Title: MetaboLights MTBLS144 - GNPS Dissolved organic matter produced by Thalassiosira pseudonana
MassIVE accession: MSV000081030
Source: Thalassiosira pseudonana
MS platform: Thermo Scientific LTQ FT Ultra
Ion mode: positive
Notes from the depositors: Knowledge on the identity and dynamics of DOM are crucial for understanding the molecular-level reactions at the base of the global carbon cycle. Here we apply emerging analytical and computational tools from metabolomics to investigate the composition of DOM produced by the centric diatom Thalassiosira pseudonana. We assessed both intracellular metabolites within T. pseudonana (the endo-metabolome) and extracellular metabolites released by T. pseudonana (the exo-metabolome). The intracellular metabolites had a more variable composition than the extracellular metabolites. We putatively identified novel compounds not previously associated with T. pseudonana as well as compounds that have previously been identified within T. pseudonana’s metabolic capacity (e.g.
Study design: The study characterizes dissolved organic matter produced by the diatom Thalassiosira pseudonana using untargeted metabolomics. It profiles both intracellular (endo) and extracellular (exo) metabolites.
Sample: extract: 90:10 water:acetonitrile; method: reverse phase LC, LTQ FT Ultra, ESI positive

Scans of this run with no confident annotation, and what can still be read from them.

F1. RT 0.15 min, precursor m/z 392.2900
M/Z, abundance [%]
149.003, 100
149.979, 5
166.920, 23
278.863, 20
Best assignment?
Reads as siloxane background ion. This scan alone may not settle the call.

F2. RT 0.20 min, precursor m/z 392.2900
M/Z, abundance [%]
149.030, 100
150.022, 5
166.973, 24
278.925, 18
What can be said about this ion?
Reads as siloxane background ion. This scan alone may not settle the call.

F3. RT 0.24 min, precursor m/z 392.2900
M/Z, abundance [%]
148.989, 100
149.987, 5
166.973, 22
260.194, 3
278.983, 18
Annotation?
Reads as siloxane background ion. This scan alone may not settle the call.

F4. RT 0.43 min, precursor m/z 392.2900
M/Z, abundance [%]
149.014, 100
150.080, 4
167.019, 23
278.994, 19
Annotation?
Reads as siloxane background ion. This scan alone may not settle the call.

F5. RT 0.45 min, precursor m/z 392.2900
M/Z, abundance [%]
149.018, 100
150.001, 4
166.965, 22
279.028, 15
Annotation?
Reads as siloxane background ion. This scan alone may not settle the call.

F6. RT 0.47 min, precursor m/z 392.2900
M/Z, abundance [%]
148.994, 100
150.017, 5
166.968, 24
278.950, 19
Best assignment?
Reads as siloxane background ion. This scan alone may not settle the call.

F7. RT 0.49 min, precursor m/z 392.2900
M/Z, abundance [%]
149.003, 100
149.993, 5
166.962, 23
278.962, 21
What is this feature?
Reads as siloxane background ion. This scan alone may not settle the call.

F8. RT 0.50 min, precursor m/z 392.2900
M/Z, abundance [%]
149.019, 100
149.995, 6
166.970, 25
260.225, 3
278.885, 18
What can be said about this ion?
Reads as siloxane background ion. This scan alone may not settle the call.

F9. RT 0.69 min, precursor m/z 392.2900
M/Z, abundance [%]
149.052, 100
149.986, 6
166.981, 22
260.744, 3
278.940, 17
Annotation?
Reads as siloxane background ion. This scan alone may not settle the call.

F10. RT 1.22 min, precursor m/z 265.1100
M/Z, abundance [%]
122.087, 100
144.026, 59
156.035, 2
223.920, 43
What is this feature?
Tentative composition C12H17N4OS+. This scan alone may not settle the call. Some main peaks are unassigned, so the spectrum may be mixed.

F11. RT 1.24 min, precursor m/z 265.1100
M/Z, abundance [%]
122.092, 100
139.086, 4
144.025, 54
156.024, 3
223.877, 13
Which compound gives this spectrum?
Tentative composition C12H17N4OS+. This scan alone may not settle the call. Some main peaks are unassigned, so the spectrum may be mixed.

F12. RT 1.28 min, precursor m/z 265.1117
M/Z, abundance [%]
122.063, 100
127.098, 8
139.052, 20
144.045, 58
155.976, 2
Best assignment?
Tentatively Thiamine, Cc1ncc(C[n+]2csc(CCO)c2C)c(N)n1 (C12H17N4OS, [M]+). This scan alone may not settle the call.
Assigned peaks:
144.045 C9H6NO+
127.098 C5H11N4+
122.063 C4H12NOS+
Ranked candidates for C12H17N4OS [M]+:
Thiamine, Cc1ncc(C[n+]2csc(CCO)c2C)c(N)n1 0.61
Cc1nc(N)cc(C[n+]2csc(CCO)c2C)n1 0.04
other 0.35

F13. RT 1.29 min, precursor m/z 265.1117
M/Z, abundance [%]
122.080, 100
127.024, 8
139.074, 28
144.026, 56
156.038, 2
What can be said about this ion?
Tentative composition C12H17N4OS+. This scan alone may not settle the call. Some main peaks are unassigned, so the spectrum may be mixed.

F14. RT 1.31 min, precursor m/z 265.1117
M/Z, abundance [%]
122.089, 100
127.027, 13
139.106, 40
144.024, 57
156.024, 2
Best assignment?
Tentative composition C12H17N4OS+. This scan alone may not settle the call. Some main peaks are unassigned, so the spectrum may be mixed.

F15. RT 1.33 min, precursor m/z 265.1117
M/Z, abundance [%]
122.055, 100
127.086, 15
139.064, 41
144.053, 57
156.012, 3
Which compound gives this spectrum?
Tentative composition C12H17N4OS+. This scan alone may not settle the call. Some main peaks are unassigned, so the spectrum may be mixed.
